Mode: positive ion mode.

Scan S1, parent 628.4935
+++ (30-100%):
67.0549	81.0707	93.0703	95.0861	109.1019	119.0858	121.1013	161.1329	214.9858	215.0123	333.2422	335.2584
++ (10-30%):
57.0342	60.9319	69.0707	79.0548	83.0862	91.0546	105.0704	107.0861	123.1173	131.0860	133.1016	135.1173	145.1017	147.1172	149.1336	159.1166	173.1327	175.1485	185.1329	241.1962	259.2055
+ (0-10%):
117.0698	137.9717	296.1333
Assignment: Likely formula C39H62O5 ([M+NH4]+, ion C39H66NO5+). Likely class: Glycerolipids. Retention 542 s.
Annotated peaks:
335.2584: C21H35O3+
241.1962: C18H25+
185.1329: C14H17+
175.1485: C13H19+
173.1327: C13H17+
161.1329: C12H17+
159.1166: C12H15+
149.1336: C11H17+
147.1172: C11H15+
145.1017: C11H13+
135.1173: C10H15+
133.1016: C10H13+
131.0860: C10H11+
123.1173: C9H15+
121.1013: C9H13+
119.0858: C9H11+
117.0698: C9H9+
109.1019: C8H13+
107.0861: C8H11+
105.0704: C8H9+
95.0861: C7H11+
93.0703: C7H9+
91.0546: C7H7+
83.0862: C6H11+
81.0707: C6H9+
79.0548: C6H7+
69.0707: C5H9+
67.0549: C5H7+
57.0342: C3H5O+

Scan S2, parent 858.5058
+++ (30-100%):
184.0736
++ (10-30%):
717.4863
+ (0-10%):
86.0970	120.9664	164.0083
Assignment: Best ion formula, uncertain: C49H74NNaO8P+. Likely class: Glycerophospholipids. A better scan would help confirm this. The spectrum may be mixed. Retention 514 s.
Annotated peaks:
164.0083: C2H8NNaO4P+
86.0970: C5H12N+

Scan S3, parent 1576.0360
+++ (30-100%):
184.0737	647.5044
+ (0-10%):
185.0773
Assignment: Best ion formula, uncertain: C90H149N2O16P2+. Another ion of the same compound would help confirm this. Some main peaks are unassigned, so the spectrum may be mixed. Retention 547 s.

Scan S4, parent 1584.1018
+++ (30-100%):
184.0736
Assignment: Best ion formula, uncertain: C90H157N2O16P2+. Retention 531 s.
Annotated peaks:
184.0736: C5H15NO4P+

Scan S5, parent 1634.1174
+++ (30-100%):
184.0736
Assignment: A weak lead: PC 38:6, C46H80NO8P, [2M+Na]+. Another ion of the same compound would help confirm this. Retention 531 s.

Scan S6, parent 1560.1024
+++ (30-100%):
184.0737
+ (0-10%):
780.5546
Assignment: Likely the lipid PC 36:5 (C44H78NO8P, [2M+H]+). Another ion of the same compound would help confirm this. Retention 521 s.
Annotated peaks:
184.0737: C5H15NO4P+

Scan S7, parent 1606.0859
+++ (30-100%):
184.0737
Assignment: Best ion formula, uncertain: C90H156N2NaO16P2+. Retention 504 s.

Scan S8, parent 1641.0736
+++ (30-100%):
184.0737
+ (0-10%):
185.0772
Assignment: Likely the lipid PE 42:10 (C47H74NO8P, [2M+NH4]+). Another ion of the same compound would help confirm this. Retention 513 s.
Annotated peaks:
184.0737: C5H15NO4P+

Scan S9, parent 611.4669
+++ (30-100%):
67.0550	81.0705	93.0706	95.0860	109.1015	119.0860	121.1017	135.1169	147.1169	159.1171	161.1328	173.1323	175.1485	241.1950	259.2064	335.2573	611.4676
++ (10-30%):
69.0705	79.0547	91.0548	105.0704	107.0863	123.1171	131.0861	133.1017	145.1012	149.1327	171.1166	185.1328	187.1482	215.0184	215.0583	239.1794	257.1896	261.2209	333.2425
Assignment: Best ion formula, uncertain: C39H63O5+. Retention 540 s.
Annotated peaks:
611.4676: precursor
259.2064: C18H27O+
187.1482: C14H19+
185.1328: C14H17+
175.1485: C13H19+
173.1323: C13H17+
161.1328: C12H17+
159.1171: C12H15+
149.1327: C11H17+
147.1169: C11H15+
145.1012: C11H13+
135.1169: C10H15+
133.1017: C10H13+
131.0861: C10H11+
123.1171: C9H15+
121.1017: C9H13+
119.0860: C9H11+
109.1015: C8H13+
107.0863: C8H11+
105.0704: C8H9+
95.0860: C7H11+
93.0706: C7H9+
91.0548: C7H7+
81.0705: C6H9+
79.0547: C6H7+
69.0705: C5H9+
67.0550: C5H7+

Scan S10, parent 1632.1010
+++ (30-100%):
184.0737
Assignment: Best ion formula, uncertain: C94H157N2O16P2+. Retention 505 s.
Annotated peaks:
184.0737: C5H15NO4P+

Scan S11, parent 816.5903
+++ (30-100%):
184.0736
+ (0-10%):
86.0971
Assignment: Best ion formula, uncertain: C46H84NNaO7P+. Likely class: Glycerophospholipids. Retention 564 s.
Annotated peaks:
86.0971: C5H12N+

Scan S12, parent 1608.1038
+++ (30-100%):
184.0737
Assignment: Lipid PC 38:7 (C46H78NO8P, [2M+H]+); chains and positions are not fixed. Another ion of the same compound would help confirm this. Retention 517 s.
Annotated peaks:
184.0737: C5H15NO4P+

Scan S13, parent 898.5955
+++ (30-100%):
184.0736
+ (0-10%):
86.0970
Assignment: Likely the lipid PC 44:10;O (C52H84NO9P, [M+H]+). Retention 546 s.
Annotated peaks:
184.0736: C5H15NO4P+
86.0970: C5H12N+

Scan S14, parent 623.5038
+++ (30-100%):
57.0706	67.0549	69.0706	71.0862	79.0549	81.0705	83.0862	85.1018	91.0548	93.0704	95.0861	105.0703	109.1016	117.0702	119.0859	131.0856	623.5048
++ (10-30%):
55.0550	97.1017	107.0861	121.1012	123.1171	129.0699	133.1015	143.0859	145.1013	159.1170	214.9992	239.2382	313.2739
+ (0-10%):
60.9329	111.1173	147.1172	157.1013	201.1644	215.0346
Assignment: Best ion formula, uncertain: C41H67O4+. Retention 586 s.
Annotated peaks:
623.5048: precursor
313.2739: C19H37O3+
239.2382: C16H31O+
215.0346: C12H7O4+
201.1644: C15H21+
159.1170: C12H15+
157.1013: C12H13+
147.1172: C11H15+
145.1013: C11H13+
143.0859: C11H11+
133.1015: C10H13+
131.0856: C10H11+
129.0699: C10H9+
123.1171: C9H15+
121.1012: C9H13+
119.0859: C9H11+
117.0702: C9H9+
111.1173: C8H15+
109.1016: C8H13+
107.0861: C8H11+
105.0703: C8H9+
97.1017: C7H13+
95.0861: C7H11+
93.0704: C7H9+
91.0548: C7H7+
85.1018: C6H13+
83.0862: C6H11+
81.0705: C6H9+
79.0549: C6H7+
71.0862: C5H11+
69.0706: C5H9+
67.0549: C5H7+
57.0706: C4H9+
55.0550: C4H7+

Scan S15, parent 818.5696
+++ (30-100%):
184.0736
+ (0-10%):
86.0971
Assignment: Best ion formula, uncertain: C45H82NNaO8P+. Another ion of the same compound would help confirm this. Retention 551 s.
Annotated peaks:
86.0971: C5H12N+

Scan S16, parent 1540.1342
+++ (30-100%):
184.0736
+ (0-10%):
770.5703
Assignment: Best ion formula, uncertain: C86H161N2O16P2+. Retention 582 s.
Annotated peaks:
184.0736: C5H15NO4P+

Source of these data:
Source: Danio rerio
Acquired on: Thermo Q Exactive HF-X Orbitrap
Time: 4 weeks
Material: muscle
Method: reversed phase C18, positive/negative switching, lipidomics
Genotype: wild type
This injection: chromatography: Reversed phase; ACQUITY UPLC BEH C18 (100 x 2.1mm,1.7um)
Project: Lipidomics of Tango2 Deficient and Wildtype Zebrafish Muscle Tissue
